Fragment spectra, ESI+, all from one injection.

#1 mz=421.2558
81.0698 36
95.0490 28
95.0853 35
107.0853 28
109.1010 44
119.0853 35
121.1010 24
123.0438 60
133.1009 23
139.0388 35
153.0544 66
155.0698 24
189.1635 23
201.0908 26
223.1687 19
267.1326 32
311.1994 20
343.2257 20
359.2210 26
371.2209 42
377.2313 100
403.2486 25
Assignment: By mass alone: 155.0698 C8H11O3+, 153.0544 C8H9O3+, 139.0388 C7H7O3+, 133.1009 C10H13+, 123.0438 C7H7O2+, 119.0853 C9H11+, 109.1010 C8H13+, 107.0853 C8H11+, 95.0853 C7H11+, 95.0490 C6H7O+, 81.0698 C6H9+. RT = 340 s

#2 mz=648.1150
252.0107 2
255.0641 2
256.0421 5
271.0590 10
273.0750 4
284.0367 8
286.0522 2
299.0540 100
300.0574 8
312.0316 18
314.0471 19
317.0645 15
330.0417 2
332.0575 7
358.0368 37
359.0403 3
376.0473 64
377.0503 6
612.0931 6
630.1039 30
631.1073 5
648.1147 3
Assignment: Losses from the precursor: H2O to 630.1039. Formula candidates: C32H26NO12S+ (score 0.76, explains 97%). Assuming C32H26NO12S+: fragments: 630.1039 C32H24NO11S+, 612.0931 C32H22NO10S+, 376.0473 C17H14NO7S+, 358.0368 C17H12NO6S+, 332.0575 C16H14NO5S+, 317.0645 C16H13O7+, 314.0471 C16H12NO4S+, 312.0316 C16H10NO4S+, 299.0540 C16H11O6+, 284.0367 C15H10NO3S+, 273.0750 C15H13O5+, 271.0590 C15H11O5+, 256.0421 C14H10NO2S+. RT = 341 s

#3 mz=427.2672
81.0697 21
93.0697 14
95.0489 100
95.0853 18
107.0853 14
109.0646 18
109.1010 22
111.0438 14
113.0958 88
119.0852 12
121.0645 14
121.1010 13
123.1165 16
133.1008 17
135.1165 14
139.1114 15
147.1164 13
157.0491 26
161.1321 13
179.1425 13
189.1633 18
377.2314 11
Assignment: Formula candidates: C23H39O7+ (score 0.75, explains 100%). Assuming C23H39O7+: assigned ions: 377.2314 C22H33O5+, 189.1633 C14H21+, 179.1425 C12H19O+, 161.1321 C12H17+, 157.0491 C7H9O4+, 147.1164 C11H15+, 139.1114 C9H15O+, 135.1165 C10H15+, 133.1008 C10H13+, 123.1165 C9H15+, 121.0645 C8H9O+, 119.0852 C9H11+, 113.0958 C7H13O+, 111.0438 C6H7O2+, 109.1010 C8H13+, 109.0646 C7H9O+, 107.0853 C8H11+, 95.0853 C7H11+, 95.0489 C6H7O+, 93.0697 C7H9+, 81.0697 C6H9+. RT = 342 s

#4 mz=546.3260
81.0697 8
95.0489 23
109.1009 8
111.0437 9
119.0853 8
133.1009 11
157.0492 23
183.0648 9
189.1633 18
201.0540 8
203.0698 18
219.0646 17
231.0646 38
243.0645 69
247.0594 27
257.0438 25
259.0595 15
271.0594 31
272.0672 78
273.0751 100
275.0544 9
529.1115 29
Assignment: By mass alone: 157.0492 C7H9O4+, 133.1009 C10H13+, 119.0853 C9H11+, 111.0437 C6H7O2+, 109.1009 C8H13+, 95.0489 C6H7O+, 81.0697 C6H9+. RT = 347 s

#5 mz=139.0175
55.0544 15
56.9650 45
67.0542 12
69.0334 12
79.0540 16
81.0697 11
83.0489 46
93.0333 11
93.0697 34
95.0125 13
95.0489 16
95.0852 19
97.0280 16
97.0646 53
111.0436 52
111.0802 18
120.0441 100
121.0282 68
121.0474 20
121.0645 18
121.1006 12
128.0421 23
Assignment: Likely calcium adduct ion: CaC4H7N2O+. A better scan would help confirm this. RT = 350 s

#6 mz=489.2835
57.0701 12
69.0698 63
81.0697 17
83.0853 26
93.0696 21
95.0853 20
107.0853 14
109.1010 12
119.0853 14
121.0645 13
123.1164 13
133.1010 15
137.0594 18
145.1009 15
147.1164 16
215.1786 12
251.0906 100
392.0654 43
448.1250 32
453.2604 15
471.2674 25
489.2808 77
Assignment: By mass alone: 147.1164 C11H15+, 145.1009 C11H13+, 133.1010 C10H13+, 123.1164 C9H15+, 121.0645 C8H9O+, 119.0853 C9H11+, 109.1010 C8H13+, 107.0853 C8H11+, 95.0853 C7H11+, 93.0696 C7H9+, 83.0853 C6H11+, 81.0697 C6H9+, 69.0698 C5H9+, 57.0701 C4H9+. RT = 353 s

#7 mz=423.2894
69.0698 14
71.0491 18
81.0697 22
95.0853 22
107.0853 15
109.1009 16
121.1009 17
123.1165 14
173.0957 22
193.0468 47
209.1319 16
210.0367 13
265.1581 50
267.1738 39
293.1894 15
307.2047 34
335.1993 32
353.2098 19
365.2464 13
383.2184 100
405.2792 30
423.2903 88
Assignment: Tentative composition C28H39O3+. A better scan would help confirm this. RT = 353 s.
Peak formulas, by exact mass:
- 69.0698 = C5H9+
- 71.0491 = C4H7O+
- 81.0697 = C6H9+
- 95.0853 = C7H11+
- 107.0853 = C8H11+
- 109.1009 = C8H13+
- 123.1165 = C9H15+
- 173.0957 = C12H13O+
- 209.1319 = C16H17+
- 265.1581 = C19H21O+
- 267.1738 = C19H23O+
- 293.1894 = C21H25O+
- 307.2047 = C22H27O+
- 335.1993 = C23H27O2+ loss of C5H12O
- 353.2098 = C23H29O3+ loss of C5H10
- 365.2464 = C25H33O2+ loss of C3H6O
- 405.2792 = C28H37O2+ loss of H2O
- 423.2903 = C28H39O3+ (precursor)

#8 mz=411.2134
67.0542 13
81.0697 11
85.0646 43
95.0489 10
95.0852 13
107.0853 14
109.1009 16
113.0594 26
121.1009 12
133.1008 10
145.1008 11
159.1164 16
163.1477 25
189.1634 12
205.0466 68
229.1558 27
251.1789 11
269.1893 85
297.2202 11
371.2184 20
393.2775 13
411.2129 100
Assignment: Likely formula C23H32O5 ([M+Na]+, ion C23H32NaO5+). RT = 356 s.
Peak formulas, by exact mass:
- 67.0542 = C5H7+
- 81.0697 = C6H9+
- 85.0646 = C5H9O+
- 95.0489 = C6H7O+
- 95.0852 = C7H11+
- 107.0853 = C8H11+
- 109.1009 = C8H13+
- 113.0594 = C6H9O2+
- 133.1008 = C10H13+
- 145.1008 = C11H13+
- 159.1164 = C12H15+
- 163.1477 = C12H19+
- 189.1634 = C14H21+
- 205.0466 = C9H10NaO4+
- 229.1558 = C14H22NaO+
- 251.1789 = C19H23+
- 269.1893 = C19H25O+
- 297.2202 = C21H29O+
- 411.2129 = C23H32NaO5+ (precursor)

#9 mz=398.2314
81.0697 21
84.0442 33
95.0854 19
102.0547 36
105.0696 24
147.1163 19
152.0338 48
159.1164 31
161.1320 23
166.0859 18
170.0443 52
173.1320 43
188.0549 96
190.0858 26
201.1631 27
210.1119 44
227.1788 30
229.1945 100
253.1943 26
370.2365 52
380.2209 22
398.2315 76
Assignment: Likely formula C24H31NO4 ([M+H]+, ion C24H32NO4+). RT = 359 s.
Peak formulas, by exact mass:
- 81.0697 = C6H9+
- 84.0442 = C4H6NO+
- 95.0854 = C7H11+
- 102.0547 = C4H8NO2+
- 105.0696 = C8H9+
- 147.1163 = C11H15+
- 152.0338 = C7H6NO3+
- 159.1164 = C12H15+
- 161.1320 = C12H17+
- 166.0859 = C9H12NO2+
- 170.0443 = C7H8NO4+
- 173.1320 = C13H17+
- 190.0858 = C11H12NO2+
- 201.1631 = C15H21+
- 210.1119 = C11H16NO3+
- 227.1788 = C17H23+
- 229.1945 = C17H25+
- 253.1943 = C19H25+
- 370.2365 = C23H32NO3+ loss of CO
- 380.2209 = C24H30NO3+ loss of H2O
- 398.2315 = C24H32NO4+ (precursor)
Structure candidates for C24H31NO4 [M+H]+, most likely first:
- Altercrasin E, CC=CC1C=C2C=CC3CC(C)CCC3C2(C)C(=O)C12C(=O)NC(C(C)O)C2=O 15%
- CC=CC=CC1C=CC2CC(C)C=CC2C1(C)C(O)=C1C(=O)NC(C(C)O)C1=O (in silico) 10%
- not listed 75%

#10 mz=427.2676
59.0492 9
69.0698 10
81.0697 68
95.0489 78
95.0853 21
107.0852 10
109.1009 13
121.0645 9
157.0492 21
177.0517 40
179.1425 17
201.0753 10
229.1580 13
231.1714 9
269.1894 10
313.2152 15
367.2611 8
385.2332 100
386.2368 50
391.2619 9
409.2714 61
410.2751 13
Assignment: By mass alone: 157.0492 C7H9O4+, 121.0645 C8H9O+, 109.1009 C8H13+, 107.0852 C8H11+, 95.0853 C7H11+, 95.0489 C6H7O+, 81.0697 C6H9+, 69.0698 C5H9+, 59.0492 C3H7O+. RT = 362 s

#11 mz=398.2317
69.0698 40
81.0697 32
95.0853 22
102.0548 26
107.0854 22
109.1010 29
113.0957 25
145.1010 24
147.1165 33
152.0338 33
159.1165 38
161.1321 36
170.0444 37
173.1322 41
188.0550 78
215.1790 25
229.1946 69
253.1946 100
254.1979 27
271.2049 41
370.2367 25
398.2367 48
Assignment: Likely formula C24H31NO4 ([M+H]+, ion C24H32NO4+). A better scan would help confirm this. RT = 371 s.
Peak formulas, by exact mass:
- 69.0698 = C5H9+
- 81.0697 = C6H9+
- 95.0853 = C7H11+
- 102.0548 = C4H8NO2+
- 107.0854 = C8H11+
- 109.1010 = C8H13+
- 113.0957 = C7H13O+
- 145.1010 = C11H13+
- 147.1165 = C11H15+
- 152.0338 = C7H6NO3+
- 159.1165 = C12H15+
- 161.1321 = C12H17+
- 170.0444 = C7H8NO4+
- 173.1322 = C13H17+
- 215.1790 = C16H23+
- 229.1946 = C17H25+
- 253.1946 = C19H25+
- 271.2049 = C19H27O+
- 370.2367 = C23H32NO3+ loss of CO
Structure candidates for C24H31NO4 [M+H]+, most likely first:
- CC=CC=CC1C=CC2CC(C)C=CC2C1(C)C(O)=C1C(=O)NC(C(C)O)C1=O (in silico) 7%
- Altercrasin E, CC=CC1C=C2C=CC3CC(C)CCC3C2(C)C(=O)C12C(=O)NC(C(C)O)C2=O 5%
- not listed 88%

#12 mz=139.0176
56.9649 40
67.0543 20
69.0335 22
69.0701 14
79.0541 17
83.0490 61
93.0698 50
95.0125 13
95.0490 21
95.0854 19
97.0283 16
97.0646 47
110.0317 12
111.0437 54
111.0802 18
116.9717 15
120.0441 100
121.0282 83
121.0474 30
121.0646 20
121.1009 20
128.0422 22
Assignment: Likely calcium adduct ion: CaC4H7N2O+. A better scan would help confirm this. RT = 371 s

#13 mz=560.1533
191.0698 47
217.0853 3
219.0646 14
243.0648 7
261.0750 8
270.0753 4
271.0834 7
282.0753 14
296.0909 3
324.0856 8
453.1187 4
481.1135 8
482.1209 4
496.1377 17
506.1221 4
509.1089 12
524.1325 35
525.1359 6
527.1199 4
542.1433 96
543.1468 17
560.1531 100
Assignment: [M+H]+ of C30H25NO10; a weak lead is COc1cc(O)c2c(c1)C1=CC3=Nc4cc(C)c(-c5cc(OC)cc(O)c5C(=O)O)cc4OC3(O)CC1(C)OC2=O or something close to it. Likely class: Benzoxazines. RT = 372 s.
Peak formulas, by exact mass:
- 191.0698 = C11H11O3+
- 219.0646 = C12H11O4+
- 243.0648 = C14H11O4+
- 261.0750 = C14H13O5+
- 270.0753 = C15H12NO4+
- 282.0753 = C16H12NO4+
- 324.0856 = C18H14NO5+
- 453.1187 = C24H21O9+
- 481.1135 = C25H21O10+ loss of C5H5N
- 482.1209 = C28H20NO7+ loss of C2H6O3
- 496.1377 = C29H22NO7+ loss of CH2O2 + H2O
- 506.1221 = C30H20NO7+ loss of 3 H2O
- 509.1089 = C29H19NO8+•
- 524.1325 = C30H22NO8+ loss of 2 H2O
- 542.1433 = C30H24NO9+ loss of H2O
- 560.1531 = C30H26NO10+ (precursor)
Structure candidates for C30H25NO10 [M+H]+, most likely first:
- COc1cc(O)c2c(c1)C1=CC3=Nc4cc(C)c(-c5cc(OC)cc(O)c5C(=O)O)cc4OC3(O)CC1(C)OC2=O 41%
- not listed 59%

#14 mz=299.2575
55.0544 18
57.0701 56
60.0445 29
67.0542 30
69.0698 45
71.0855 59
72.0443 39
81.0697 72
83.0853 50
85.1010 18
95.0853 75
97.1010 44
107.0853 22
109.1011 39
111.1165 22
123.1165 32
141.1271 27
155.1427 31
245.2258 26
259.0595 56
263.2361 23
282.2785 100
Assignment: Likely formula C18H34O3 ([M+H]+, ion C18H35O3+). RT = 376 s.
Peak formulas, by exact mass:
- 55.0544 = C4H7+
- 57.0701 = C4H9+
- 67.0542 = C5H7+
- 69.0698 = C5H9+
- 71.0855 = C5H11+
- 81.0697 = C6H9+
- 83.0853 = C6H11+
- 85.1010 = C6H13+
- 95.0853 = C7H11+
- 97.1010 = C7H13+
- 107.0853 = C8H11+
- 109.1011 = C8H13+
- 111.1165 = C8H15+
- 123.1165 = C9H15+
- 141.1271 = C9H17O+
- 155.1427 = C10H19O+
- 245.2258 = C18H29+ loss of 3 H2O
- 263.2361 = C18H31O+ loss of 2 H2O
Structure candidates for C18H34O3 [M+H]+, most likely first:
- 9-Oxooctadecanoic acid, CCCCCCCCCC(=O)CCCCCCCC(=O)O 46%
- 10-Oxooctadecanoic acid, CCCCCCCCC(=O)CCCCCCCCC(=O)O 5%
- FA 18:1+1O, CCCCCCCCC1OC1CCCCCCCC(=O)O 4%
- not listed 45%

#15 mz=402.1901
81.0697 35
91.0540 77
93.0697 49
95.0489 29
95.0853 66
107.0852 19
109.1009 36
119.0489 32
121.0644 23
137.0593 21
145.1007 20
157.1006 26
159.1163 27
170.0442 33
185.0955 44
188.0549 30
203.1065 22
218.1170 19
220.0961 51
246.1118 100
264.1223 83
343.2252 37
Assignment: Tentative composition C22H28NO6+. RT = 384 s.
Peak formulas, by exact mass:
- 81.0697 = C6H9+
- 91.0540 = C7H7+
- 93.0697 = C7H9+
- 95.0489 = C6H7O+
- 95.0853 = C7H11+
- 107.0852 = C8H11+
- 109.1009 = C8H13+
- 119.0489 = C8H7O+
- 121.0644 = C8H9O+
- 137.0593 = C8H9O2+
- 145.1007 = C11H13+
- 157.1006 = C12H13+
- 159.1163 = C12H15+
- 170.0442 = C7H8NO4+
- 185.0955 = C13H13O+
- 188.0549 = C7H10NO5+
- 203.1065 = C13H15O2+
- 218.1170 = C13H16NO2+
- 220.0961 = C12H14NO3+
- 246.1118 = C14H16NO3+
- 264.1223 = C14H18NO4+
Structure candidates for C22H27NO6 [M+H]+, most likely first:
- Tirandalydigin, CC(C=CC(O)=C1C(=O)CNC1=O)=CC(C)C1OC2(C)OC(C=CC23CO3)C1C 20%
- not listed 80%

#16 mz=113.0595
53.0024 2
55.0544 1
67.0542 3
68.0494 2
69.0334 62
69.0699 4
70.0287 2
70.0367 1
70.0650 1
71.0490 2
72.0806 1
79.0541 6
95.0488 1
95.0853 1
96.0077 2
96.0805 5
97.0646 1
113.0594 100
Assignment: Tentatively (Hydroxyethyl)methacrylate, C=C(C)C(=O)OCCO (C6H10O3, [M+H-H2O]+). RT = 387 s.
Peak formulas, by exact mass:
- 67.0542 = C5H7+ loss of CH2O2
- 69.0334 = C4H5O+ loss of C2H4O
- 69.0699 = C5H9+ loss of CO2
- 113.0594 = C6H9O2+ (precursor)
Structure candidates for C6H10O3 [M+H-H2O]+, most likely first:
- (Hydroxyethyl)methacrylate, C=C(C)C(=O)OCCO 67%
- not listed 33%

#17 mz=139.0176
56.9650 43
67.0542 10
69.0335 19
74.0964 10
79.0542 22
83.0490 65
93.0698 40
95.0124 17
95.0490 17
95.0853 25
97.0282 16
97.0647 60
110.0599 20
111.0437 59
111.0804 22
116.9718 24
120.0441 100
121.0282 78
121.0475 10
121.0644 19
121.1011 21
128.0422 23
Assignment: Likely calcium adduct ion: CaC4H7N2O+. A better scan would help confirm this. RT = 388 s

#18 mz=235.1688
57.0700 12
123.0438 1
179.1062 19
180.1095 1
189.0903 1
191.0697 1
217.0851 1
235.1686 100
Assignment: [M+H]+ of C15H22O2, probably 3,5-Ditert-butyl-4-hydroxybenzaldehyde, CC(C)(C)c1cc(C=O)cc(C(C)(C)C)c1O. RT = 389 s.
Peak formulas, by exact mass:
- 57.0700 = C4H9+
- 123.0438 = C7H7O2+
- 179.1062 = C11H15O2+ loss of C4H8
- 235.1686 = C15H23O2+ (precursor)
Structure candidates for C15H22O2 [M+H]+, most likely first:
- 3,5-Ditert-butyl-4-hydroxybenzaldehyde, CC(C)(C)c1cc(C=O)cc(C(C)(C)C)c1O 88%
- 3,5-Di-tert-butylsalicylaldehyde, CC(C)(C)c1cc(C=O)c(O)c(C(C)(C)C)c1 6%
- not listed 6%

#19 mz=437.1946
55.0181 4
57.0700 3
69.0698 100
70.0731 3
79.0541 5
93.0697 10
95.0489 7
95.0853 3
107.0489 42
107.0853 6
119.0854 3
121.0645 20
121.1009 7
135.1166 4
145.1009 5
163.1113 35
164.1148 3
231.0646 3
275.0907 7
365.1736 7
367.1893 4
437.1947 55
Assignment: Tentative composition C26H29O6+. RT = 390 s.
Peak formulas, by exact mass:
- 69.0698 = C5H9+
- 79.0541 = C6H7+
- 93.0697 = C7H9+
- 95.0489 = C6H7O+
- 107.0489 = C7H7O+
- 107.0853 = C8H11+
- 121.0645 = C8H9O+
- 145.1009 = C11H13+
- 163.1113 = C11H15O+
- 275.0907 = C15H15O5+
- 365.1736 = C23H25O4+ loss of C3H4O2
- 437.1947 = C26H29O6+ (precursor)

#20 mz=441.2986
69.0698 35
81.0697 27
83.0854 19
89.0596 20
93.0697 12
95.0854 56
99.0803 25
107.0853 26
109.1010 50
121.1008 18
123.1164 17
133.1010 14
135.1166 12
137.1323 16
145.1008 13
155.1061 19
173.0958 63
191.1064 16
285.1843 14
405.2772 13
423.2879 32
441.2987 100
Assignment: Likely formula C28H40O4 ([M+H]+, ion C28H41O4+). RT = 391 s.
Peak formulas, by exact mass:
- 69.0698 = C5H9+
- 81.0697 = C6H9+
- 83.0854 = C6H11+
- 93.0697 = C7H9+
- 95.0854 = C7H11+
- 99.0803 = C6H11O+
- 107.0853 = C8H11+
- 109.1010 = C8H13+
- 123.1164 = C9H15+
- 133.1010 = C10H13+
- 135.1166 = C10H15+
- 137.1323 = C10H17+
- 145.1008 = C11H13+
- 155.1061 = C9H15O2+
- 173.0958 = C12H13O+
- 191.1064 = C12H15O2+
- 285.1843 = C19H25O2+
- 405.2772 = C28H37O2+ loss of 2 H2O
- 423.2879 = C28H39O3+ loss of H2O
- 441.2987 = C28H41O4+ (precursor)

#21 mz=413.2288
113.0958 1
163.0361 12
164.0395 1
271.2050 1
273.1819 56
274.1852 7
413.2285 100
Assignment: [M+Na]+ of C23H34O5; a weak lead is Tricycloalternarene D, CC(=O)COC(C)CCCC(C)C1=CCC2(C)OC3=C(CC12)C(=O)C(O)CC3 or something close to it. RT = 392 s.
Peak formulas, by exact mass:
- 163.0361 = C7H8NaO3+
- 273.1819 = C16H26NaO2+
- 413.2285 = C23H34NaO5+ (precursor)
Structure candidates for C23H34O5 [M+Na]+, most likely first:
- Tricycloalternarene D, CC(=O)COC(C)CCCC(C)C1=CCC2(C)OC3=C(CC12)C(=O)C(O)CC3 42%
- CC(=O)OCC(C)CCCC(C)C1=CCC2(C)OC3=C(CC12)C(=O)C(O)CC3 10%
- not listed 48%

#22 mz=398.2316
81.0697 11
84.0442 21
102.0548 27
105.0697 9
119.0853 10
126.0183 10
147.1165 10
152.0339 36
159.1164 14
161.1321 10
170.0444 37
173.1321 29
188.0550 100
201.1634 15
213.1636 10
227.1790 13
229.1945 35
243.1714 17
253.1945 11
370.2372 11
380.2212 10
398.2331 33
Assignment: Likely formula C24H31NO4 ([M+H]+, ion C24H32NO4+). RT = 394 s.
Peak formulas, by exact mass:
- 81.0697 = C6H9+
- 84.0442 = C4H6NO+
- 102.0548 = C4H8NO2+
- 105.0697 = C8H9+
- 119.0853 = C9H11+
- 126.0183 = C5H4NO3+
- 147.1165 = C11H15+
- 152.0339 = C7H6NO3+
- 159.1164 = C12H15+
- 161.1321 = C12H17+
- 170.0444 = C7H8NO4+
- 173.1321 = C13H17+
- 201.1634 = C15H21+
- 213.1636 = C16H21+
- 227.1790 = C17H23+
- 229.1945 = C17H25+
- 253.1945 = C19H25+
- 370.2372 = C23H32NO3+ loss of CO
- 380.2212 = C24H30NO3+ loss of H2O
- 398.2331 = C24H32NO4+ (precursor)
Structure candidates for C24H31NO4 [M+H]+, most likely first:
- Altercrasin E, CC=CC1C=C2C=CC3CC(C)CCC3C2(C)C(=O)C12C(=O)NC(C(C)O)C2=O 15%
- CC=CC=CC1C=CC2CC(C)C=CC2C1(C)C(O)=C1C(=O)NC(C(C)O)C1=O (in silico) 10%
- not listed 75%

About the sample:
Sample origin: Alternaria
Mass spectrometer: Q Exactive
Method: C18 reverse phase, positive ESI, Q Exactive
Time: 3 weeks
Material: fungal culture extract
Extract: ethyl acetate
Dataset: Chemical and Genetic Fungal Diversity
Keywords: LCMS, ALTERNARIA
